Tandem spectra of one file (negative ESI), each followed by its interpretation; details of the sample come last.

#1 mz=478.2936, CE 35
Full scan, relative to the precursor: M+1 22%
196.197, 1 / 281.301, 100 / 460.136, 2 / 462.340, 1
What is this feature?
The ion is C23H45NO7P-. A better scan would help confirm this. Some main peaks are unassigned, so the spectrum may be mixed. Eluted at 86.4 min.

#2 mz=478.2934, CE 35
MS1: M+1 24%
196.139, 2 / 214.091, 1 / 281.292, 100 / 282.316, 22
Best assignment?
The ion is C23H45NO7P-. A better scan would help confirm this. Eluted at 86.4 min.

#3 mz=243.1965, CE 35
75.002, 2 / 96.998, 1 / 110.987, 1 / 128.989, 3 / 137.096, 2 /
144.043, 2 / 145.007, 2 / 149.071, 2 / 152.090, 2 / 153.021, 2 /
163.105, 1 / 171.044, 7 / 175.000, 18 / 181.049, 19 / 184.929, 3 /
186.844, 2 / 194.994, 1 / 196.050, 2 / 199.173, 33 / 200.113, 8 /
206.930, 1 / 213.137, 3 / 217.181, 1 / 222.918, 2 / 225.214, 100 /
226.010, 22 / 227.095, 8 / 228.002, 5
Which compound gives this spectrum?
Ion formula probably C14H27O3-. Some main peaks are unassigned, so the spectrum may be mixed. Eluted at 86.5 min.

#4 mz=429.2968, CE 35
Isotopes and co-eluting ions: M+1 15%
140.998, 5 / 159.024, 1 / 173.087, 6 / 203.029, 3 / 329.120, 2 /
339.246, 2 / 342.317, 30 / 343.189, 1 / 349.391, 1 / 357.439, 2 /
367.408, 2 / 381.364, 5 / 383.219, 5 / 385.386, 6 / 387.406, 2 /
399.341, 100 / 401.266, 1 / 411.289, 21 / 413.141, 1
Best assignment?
Ion formula probably C22H41N2O6-. A better scan would help confirm this. Some main peaks are unassigned, so the spectrum may be mixed. Eluted at 86.5 min.

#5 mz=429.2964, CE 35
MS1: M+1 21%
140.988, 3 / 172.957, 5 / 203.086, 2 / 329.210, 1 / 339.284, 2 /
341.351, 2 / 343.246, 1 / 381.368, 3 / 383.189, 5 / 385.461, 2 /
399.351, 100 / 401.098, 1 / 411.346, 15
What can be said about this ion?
Ion formula probably C22H41N2O6-. A better scan would help confirm this. Some main peaks are unassigned, so the spectrum may be mixed. Eluted at 86.6 min.

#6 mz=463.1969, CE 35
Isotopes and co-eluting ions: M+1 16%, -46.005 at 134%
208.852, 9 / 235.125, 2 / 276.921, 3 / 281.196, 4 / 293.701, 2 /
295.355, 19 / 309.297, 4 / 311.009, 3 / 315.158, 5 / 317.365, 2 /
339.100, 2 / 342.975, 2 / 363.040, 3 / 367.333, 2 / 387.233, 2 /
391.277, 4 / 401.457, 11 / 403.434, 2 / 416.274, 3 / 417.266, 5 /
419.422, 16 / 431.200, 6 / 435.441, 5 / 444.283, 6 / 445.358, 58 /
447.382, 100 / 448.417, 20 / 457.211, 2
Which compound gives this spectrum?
Ion formula probably C24H31O9-. Another ion of the same compound would help confirm this. Some main peaks are unassigned, so the spectrum may be mixed. Eluted at 86.8 min.

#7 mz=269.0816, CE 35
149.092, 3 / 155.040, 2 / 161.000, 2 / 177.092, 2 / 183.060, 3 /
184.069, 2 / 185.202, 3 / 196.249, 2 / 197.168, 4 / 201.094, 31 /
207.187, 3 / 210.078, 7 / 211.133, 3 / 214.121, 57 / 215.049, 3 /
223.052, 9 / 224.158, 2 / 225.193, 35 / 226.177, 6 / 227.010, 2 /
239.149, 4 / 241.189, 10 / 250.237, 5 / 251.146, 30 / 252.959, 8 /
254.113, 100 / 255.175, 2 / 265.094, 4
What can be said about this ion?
Ion formula probably C16H13O4-. Some main peaks are unassigned, so the spectrum may be mixed. Eluted at 86.9 min.

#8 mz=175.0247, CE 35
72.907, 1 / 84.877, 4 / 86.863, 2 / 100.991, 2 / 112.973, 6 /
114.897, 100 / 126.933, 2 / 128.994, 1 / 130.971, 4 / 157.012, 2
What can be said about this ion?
Ion formula probably C6H7O6-. A better scan would help confirm this. Some main peaks are unassigned, so the spectrum may be mixed. Eluted at 86.9 min.

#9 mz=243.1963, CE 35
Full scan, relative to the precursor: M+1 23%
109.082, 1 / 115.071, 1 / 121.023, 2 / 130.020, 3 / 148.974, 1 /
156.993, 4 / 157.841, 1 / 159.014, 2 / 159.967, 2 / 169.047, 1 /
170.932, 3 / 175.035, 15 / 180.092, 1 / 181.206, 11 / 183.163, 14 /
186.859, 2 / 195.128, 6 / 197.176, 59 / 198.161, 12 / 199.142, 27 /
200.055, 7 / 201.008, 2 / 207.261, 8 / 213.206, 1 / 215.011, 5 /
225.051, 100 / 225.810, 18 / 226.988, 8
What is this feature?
Ion formula probably C14H27O3-. Some main peaks are unassigned, so the spectrum may be mixed. Eluted at 86.9 min.

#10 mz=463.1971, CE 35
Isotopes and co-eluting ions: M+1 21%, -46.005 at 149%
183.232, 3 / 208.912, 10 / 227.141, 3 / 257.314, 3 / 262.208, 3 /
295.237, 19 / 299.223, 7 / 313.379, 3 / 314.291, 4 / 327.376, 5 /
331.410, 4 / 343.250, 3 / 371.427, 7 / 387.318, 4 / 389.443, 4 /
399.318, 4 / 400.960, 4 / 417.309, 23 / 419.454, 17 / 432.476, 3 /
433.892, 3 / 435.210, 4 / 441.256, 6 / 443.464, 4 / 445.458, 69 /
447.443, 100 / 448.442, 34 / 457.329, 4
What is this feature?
Ion formula probably C24H31O9-. Another ion of the same compound would help confirm this. Some main peaks are unassigned, so the spectrum may be mixed. Eluted at 86.9 min.

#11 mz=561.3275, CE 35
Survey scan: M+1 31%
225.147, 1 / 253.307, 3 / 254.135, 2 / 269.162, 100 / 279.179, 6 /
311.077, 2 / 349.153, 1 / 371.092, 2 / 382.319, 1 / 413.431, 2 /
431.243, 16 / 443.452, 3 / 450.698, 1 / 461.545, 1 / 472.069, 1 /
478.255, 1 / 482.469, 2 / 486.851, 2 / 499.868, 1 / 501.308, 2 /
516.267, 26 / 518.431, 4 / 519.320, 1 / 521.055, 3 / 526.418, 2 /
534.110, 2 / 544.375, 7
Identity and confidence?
Ion formula probably C28H49O11-. A better scan would help confirm this. Eluted at 86.9 min.

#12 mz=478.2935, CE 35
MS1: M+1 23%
196.090, 1 / 214.097, 1 / 281.286, 100 (C19H37O-)
What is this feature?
Probably LPE 18:1, C23H46NO7P, as [M-H]-. A better scan would help confirm this. Eluted at 87.0 min.

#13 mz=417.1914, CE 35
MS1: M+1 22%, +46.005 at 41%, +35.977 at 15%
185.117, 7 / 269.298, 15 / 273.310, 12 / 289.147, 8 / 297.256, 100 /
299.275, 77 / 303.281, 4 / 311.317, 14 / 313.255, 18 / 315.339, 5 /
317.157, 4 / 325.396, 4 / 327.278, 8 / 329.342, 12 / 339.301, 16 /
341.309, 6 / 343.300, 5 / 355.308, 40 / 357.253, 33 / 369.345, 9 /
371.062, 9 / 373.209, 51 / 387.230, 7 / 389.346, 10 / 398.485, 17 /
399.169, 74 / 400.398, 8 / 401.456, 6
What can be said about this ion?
Ion formula probably C23H29O7-. Some main peaks are unassigned, so the spectrum may be mixed. Eluted at 87.0 min.

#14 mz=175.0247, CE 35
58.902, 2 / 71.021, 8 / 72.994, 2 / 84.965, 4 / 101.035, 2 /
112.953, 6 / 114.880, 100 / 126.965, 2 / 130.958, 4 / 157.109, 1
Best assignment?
Ion formula probably C6H7O6-. A better scan would help confirm this. Some main peaks are unassigned, so the spectrum may be mixed. Eluted at 87.0 min.

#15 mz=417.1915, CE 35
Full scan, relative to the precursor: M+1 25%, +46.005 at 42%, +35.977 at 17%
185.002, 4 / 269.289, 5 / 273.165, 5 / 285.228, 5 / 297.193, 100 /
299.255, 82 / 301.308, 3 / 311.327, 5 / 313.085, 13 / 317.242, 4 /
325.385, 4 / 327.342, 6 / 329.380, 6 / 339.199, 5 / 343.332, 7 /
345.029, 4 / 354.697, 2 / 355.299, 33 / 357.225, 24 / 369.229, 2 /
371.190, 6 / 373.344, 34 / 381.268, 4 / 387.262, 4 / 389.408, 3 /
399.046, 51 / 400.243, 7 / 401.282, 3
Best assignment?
Ion formula probably C23H29O7-. Some main peaks are unassigned, so the spectrum may be mixed. Eluted at 87.0 min.

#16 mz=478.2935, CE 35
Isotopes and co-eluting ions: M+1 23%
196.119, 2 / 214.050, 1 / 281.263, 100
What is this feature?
Ion formula probably C23H45NO7P-. A better scan would help confirm this. Eluted at 87.0 min.

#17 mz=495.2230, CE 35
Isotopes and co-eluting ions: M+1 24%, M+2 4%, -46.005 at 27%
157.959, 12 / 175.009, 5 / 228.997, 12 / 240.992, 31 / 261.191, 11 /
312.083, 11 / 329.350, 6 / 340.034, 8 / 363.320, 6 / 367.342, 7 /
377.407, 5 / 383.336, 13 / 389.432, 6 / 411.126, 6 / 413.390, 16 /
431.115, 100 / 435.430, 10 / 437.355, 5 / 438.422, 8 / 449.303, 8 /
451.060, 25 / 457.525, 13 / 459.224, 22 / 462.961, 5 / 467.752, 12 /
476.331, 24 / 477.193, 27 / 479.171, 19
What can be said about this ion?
Ion formula probably C25H35O10-. Some main peaks are unassigned, so the spectrum may be mixed. Eluted at 87.3 min.

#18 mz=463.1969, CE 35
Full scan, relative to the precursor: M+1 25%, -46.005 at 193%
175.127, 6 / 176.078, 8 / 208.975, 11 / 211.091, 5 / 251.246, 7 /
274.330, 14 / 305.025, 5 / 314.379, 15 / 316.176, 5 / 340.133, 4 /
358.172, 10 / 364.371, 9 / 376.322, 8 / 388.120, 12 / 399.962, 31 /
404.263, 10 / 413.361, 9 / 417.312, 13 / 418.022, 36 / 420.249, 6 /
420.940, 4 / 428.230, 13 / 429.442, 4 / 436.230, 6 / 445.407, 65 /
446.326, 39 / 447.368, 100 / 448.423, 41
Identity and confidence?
Ion formula probably C24H31O9-. Some main peaks are unassigned, so the spectrum may be mixed. Eluted at 87.4 min.

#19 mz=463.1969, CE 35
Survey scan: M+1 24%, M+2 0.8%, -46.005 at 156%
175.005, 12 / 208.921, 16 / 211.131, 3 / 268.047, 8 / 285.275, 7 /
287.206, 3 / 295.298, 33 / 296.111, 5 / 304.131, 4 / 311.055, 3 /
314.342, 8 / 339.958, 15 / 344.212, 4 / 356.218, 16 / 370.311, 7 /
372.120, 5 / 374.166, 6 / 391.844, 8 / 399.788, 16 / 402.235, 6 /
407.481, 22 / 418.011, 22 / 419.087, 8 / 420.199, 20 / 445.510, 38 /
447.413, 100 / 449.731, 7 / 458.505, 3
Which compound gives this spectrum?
Ion formula probably C24H31O9-. Another ion of the same compound would help confirm this. Some main peaks are unassigned, so the spectrum may be mixed. Eluted at 87.4 min.

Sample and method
Listed for the study as a whole: Petroselinum crispum, blank sample
Instrument: LTQ-FT (Thermo Fisher Scientific)
Sample: organism: Petroselinum crispum; cultivar: Paramount; treatment: cultivation shelf grown, 34S labeled; tissue: root
Title: LC-MS analysis of parsley
